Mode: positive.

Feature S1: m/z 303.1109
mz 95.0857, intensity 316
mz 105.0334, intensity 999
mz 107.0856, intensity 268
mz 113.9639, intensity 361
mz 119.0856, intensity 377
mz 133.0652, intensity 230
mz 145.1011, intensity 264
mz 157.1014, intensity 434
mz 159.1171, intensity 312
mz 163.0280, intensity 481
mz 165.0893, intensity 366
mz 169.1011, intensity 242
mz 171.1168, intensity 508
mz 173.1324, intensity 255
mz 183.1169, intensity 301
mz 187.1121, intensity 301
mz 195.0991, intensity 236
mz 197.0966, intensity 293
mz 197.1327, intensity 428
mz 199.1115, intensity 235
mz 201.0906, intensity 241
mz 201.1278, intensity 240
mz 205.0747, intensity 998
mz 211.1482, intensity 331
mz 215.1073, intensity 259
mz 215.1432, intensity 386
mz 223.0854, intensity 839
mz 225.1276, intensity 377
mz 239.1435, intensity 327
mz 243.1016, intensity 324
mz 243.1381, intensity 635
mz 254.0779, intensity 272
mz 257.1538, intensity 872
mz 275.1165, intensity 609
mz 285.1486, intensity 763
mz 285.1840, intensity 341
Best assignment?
By mass alone: 171.1168 C13H15+, 169.1011 C13H13+, 157.1014 C12H13+, 145.1011 C11H13+, 119.0856 C9H11+, 107.0856 C8H11+, 95.0857 C7H11+. Formula: undetermined. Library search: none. It comes off at 473 s.

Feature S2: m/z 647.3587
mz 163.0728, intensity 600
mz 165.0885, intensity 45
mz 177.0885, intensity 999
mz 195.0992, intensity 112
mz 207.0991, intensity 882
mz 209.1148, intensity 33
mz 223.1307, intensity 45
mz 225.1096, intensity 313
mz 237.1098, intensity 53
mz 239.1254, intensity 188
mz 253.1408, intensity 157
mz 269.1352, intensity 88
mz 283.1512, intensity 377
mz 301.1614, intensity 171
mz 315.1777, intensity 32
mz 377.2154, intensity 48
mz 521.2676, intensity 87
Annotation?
Formula: undetermined. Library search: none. It comes off at 473 s.

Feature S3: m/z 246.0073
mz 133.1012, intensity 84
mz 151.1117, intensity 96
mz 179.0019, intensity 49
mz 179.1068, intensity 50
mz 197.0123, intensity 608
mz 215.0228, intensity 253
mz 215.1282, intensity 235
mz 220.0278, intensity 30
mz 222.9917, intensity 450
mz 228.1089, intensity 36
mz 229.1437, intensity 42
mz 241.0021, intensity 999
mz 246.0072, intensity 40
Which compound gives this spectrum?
Formula: undetermined. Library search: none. It comes off at 476 s.

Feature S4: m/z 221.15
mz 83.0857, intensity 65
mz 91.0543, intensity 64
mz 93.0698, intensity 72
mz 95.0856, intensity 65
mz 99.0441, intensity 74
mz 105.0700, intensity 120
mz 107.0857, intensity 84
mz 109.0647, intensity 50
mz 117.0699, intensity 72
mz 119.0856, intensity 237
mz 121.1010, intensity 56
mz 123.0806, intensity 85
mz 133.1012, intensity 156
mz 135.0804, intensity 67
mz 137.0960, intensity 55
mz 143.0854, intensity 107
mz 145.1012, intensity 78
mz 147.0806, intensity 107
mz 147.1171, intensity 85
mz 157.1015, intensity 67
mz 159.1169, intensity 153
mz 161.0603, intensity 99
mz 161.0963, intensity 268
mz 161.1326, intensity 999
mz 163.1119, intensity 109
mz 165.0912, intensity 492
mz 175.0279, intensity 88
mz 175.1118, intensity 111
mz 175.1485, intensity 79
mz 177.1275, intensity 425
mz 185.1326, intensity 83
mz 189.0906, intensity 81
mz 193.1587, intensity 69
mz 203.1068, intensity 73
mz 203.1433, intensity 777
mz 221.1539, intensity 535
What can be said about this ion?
By mass alone: 99.0441 C5H7O2+, 95.0856 C7H11+, 83.0857 C6H11+. Formula: undetermined. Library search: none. It comes off at 478 s.

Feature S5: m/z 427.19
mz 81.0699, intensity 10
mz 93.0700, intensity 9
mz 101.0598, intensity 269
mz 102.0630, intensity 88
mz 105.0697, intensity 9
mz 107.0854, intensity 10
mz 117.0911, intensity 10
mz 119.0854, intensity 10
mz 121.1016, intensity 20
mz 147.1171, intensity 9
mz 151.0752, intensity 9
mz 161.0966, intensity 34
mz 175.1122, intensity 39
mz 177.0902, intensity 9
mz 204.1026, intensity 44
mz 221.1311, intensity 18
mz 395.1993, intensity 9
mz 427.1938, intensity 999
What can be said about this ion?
By mass alone: 121.1016 C9H13+, 101.0598 C5H9O2+. Formula: undetermined. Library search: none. It comes off at 479 s.

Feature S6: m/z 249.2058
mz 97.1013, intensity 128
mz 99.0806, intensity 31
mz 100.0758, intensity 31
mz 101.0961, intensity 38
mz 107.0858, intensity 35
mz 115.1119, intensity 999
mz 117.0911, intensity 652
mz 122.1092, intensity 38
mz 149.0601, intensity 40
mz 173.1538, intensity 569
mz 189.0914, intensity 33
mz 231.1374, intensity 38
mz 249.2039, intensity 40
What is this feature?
By mass alone: 173.1538 C10H21O2+, 117.0911 C6H13O2+, 115.1119 C7H15O+. Formula: undetermined. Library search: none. It comes off at 480 s.

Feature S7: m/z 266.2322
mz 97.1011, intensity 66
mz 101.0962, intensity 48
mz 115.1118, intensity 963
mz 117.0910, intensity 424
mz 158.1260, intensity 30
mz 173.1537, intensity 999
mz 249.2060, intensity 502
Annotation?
Formula: undetermined. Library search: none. It comes off at 481 s.

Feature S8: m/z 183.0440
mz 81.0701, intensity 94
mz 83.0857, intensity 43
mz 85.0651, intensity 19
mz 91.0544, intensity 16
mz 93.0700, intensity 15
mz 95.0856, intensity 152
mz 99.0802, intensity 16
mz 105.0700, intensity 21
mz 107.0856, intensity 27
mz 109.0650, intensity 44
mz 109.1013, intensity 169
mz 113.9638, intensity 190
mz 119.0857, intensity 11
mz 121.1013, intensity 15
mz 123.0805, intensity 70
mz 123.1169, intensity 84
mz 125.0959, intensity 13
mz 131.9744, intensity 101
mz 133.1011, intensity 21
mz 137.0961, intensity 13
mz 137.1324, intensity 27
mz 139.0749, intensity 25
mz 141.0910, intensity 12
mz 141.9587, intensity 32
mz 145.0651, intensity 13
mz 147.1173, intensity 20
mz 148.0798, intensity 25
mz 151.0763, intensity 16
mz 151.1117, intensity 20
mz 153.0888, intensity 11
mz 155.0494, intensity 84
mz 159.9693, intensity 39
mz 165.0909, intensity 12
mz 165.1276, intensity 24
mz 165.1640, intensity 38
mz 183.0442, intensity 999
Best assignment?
By mass alone: 109.0650 C7H9O+, 105.0700 C8H9+, 85.0651 C5H9O+. Formula: undetermined. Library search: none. It comes off at 481 s.

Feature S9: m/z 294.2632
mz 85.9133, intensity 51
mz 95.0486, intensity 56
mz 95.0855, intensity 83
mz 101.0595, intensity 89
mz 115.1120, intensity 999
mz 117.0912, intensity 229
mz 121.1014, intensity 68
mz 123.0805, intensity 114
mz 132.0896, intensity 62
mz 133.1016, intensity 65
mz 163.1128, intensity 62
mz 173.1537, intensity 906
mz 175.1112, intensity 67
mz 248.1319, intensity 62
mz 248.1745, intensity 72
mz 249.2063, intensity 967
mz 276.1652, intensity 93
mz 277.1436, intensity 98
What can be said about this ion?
Formula: undetermined. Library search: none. It comes off at 482 s.

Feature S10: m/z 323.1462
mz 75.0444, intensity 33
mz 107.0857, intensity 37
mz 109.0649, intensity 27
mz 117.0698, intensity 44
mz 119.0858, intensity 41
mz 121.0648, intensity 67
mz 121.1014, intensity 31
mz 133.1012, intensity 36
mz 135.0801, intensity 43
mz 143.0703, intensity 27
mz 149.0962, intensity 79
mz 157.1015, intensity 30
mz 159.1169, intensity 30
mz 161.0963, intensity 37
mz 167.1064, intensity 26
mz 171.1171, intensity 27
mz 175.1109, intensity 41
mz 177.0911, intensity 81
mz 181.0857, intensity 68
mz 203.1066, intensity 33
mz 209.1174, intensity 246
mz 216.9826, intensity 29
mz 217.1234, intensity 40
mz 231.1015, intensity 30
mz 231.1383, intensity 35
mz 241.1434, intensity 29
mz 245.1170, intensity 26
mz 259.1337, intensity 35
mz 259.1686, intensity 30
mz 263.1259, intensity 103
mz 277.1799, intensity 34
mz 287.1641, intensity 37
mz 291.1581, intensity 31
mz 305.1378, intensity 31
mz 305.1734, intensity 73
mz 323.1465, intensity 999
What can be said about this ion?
By mass alone: 171.1171 C13H15+, 159.1169 C12H15+, 157.1015 C12H13+, 149.0962 C10H13O+, 143.0703 C7H11O3+, 133.1012 C10H13+, 121.1014 C9H13+, 121.0648 C8H9O+, 119.0858 C9H11+, 117.0698 C9H9+, 109.0649 C7H9O+, 107.0857 C8H11+, 75.0444 C3H7O2+. Formula: undetermined. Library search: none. It comes off at 482 s.

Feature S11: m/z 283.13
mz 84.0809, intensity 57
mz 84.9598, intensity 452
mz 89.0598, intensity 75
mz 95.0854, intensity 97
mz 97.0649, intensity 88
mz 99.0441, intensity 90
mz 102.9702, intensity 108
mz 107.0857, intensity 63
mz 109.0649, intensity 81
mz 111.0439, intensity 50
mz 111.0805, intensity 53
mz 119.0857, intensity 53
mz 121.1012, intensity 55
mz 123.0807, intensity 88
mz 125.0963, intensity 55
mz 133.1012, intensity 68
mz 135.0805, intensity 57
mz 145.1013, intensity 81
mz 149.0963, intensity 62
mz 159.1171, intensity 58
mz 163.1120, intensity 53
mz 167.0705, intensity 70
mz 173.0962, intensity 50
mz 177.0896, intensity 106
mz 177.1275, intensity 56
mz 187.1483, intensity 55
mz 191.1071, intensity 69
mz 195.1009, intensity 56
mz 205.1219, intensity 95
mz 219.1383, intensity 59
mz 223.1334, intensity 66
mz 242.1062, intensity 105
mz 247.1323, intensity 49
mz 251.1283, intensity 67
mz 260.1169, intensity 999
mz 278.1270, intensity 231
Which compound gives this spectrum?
By mass alone: 163.1120 C11H15O+, 159.1171 C12H15+, 149.0963 C10H13O+, 145.1013 C11H13+, 135.0805 C9H11O+, 133.1012 C10H13+, 125.0963 C8H13O+, 123.0807 C8H11O+, 121.1012 C9H13+, 119.0857 C9H11+, 111.0805 C7H11O+, 109.0649 C7H9O+, 107.0857 C8H11+, 99.0441 C5H7O2+, 97.0649 C6H9O+, 95.0854 C7H11+, 89.0598 C4H9O2+, 84.0809 C5H10N+. Formula: undetermined. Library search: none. It comes off at 483 s.

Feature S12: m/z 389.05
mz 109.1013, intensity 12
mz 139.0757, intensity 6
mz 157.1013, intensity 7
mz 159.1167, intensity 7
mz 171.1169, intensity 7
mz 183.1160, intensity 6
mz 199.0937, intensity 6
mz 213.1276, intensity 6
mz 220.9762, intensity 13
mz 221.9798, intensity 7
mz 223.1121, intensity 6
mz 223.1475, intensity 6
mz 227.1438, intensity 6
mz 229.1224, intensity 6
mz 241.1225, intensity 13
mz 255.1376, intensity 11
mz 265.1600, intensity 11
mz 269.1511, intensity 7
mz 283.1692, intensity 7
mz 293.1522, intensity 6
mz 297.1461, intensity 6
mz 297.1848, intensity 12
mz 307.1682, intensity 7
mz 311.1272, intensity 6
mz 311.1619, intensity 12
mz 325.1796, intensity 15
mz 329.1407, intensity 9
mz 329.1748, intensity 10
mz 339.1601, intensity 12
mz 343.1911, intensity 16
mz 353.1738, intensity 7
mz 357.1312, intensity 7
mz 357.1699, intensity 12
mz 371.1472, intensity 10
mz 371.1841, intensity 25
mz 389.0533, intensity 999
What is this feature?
By mass alone: 171.1169 C13H15+, 159.1167 C12H15+, 157.1013 C12H13+, 139.0757 C8H11O2+, 109.1013 C8H13+. Formula: undetermined. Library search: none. It comes off at 484 s.

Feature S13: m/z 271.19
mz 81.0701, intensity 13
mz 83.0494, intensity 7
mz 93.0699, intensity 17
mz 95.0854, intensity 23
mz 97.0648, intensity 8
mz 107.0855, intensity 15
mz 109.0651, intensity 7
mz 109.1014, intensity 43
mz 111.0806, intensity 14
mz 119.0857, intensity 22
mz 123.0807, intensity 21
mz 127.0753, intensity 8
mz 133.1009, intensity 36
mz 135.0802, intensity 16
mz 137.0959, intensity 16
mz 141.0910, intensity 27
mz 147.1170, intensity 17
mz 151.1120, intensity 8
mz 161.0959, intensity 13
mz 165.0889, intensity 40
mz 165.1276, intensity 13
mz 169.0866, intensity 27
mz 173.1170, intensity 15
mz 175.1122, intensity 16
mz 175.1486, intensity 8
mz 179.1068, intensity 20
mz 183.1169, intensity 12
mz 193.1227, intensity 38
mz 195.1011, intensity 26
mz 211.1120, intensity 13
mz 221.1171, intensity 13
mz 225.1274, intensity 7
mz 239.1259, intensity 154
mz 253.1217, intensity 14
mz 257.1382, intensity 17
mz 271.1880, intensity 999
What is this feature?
By mass alone: 169.0866 C9H13O3+, 165.1276 C11H17O+, 151.1120 C10H15O+, 141.0910 C8H13O2+, 137.0959 C9H13O+, 127.0753 C7H11O2+, 123.0807 C8H11O+, 111.0806 C7H11O+, 109.1014 C8H13+, 107.0855 C8H11+, 97.0648 C6H9O+, 95.0854 C7H11+, 93.0699 C7H9+, 81.0701 C6H9+. Formula: undetermined. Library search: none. It comes off at 488 s.

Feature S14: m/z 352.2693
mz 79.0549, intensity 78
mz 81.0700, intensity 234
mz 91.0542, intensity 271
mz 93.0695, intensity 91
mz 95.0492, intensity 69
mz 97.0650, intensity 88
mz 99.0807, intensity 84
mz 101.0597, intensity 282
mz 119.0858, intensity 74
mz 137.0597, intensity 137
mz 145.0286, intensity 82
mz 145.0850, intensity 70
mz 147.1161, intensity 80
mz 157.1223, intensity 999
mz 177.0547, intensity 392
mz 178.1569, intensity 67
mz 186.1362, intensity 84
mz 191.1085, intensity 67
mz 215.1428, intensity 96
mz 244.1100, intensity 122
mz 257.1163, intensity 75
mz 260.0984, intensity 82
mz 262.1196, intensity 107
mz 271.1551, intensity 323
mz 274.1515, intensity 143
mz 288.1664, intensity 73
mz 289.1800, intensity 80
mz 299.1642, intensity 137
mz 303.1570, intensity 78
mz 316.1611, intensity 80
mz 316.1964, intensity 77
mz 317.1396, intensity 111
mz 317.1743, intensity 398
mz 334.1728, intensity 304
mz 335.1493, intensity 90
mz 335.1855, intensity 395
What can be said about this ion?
By mass alone: 119.0858 C9H11+, 101.0597 C5H9O2+, 99.0807 C6H11O+, 97.0650 C6H9O+, 95.0492 C6H7O+, 93.0695 C7H9+, 91.0542 C7H7+, 81.0700 C6H9+, 79.0549 C6H7+. Often a marker: 91.0542 (benzyl or tropylium); isomers are possible. Formula: undetermined. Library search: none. It comes off at 490 s.

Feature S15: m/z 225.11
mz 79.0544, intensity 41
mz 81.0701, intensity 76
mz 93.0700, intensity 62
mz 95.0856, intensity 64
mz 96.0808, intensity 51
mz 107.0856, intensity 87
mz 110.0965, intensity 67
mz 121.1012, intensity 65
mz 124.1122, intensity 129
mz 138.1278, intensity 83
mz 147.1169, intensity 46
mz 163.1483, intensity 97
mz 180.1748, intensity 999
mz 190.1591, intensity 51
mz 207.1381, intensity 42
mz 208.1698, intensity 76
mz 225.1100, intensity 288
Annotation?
By mass alone: 96.0808 C6H10N+, 95.0856 C7H11+, 81.0701 C6H9+. Formula: undetermined. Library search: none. It comes off at 490 s.

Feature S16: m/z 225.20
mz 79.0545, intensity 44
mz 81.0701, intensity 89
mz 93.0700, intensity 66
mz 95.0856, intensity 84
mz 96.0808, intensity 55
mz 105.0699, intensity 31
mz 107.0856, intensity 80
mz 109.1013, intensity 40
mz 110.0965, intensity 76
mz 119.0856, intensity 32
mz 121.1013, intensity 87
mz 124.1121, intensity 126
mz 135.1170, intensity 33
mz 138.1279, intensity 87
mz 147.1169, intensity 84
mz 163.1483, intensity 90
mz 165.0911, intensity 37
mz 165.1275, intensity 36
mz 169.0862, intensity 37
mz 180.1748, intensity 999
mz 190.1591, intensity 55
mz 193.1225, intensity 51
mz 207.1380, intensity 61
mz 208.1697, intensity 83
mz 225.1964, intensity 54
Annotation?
Formula: undetermined. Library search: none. It comes off at 490 s.

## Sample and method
Source given for the study: environmental samples
MS platform: Q Exactive
Preparation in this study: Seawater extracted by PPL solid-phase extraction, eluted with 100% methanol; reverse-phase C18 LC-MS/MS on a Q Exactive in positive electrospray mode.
Run details: latitude and longitude as deposited: 34.85 N, 121.40 W; method: C18 reverse phase, positive ESI, Q Exactive
Project: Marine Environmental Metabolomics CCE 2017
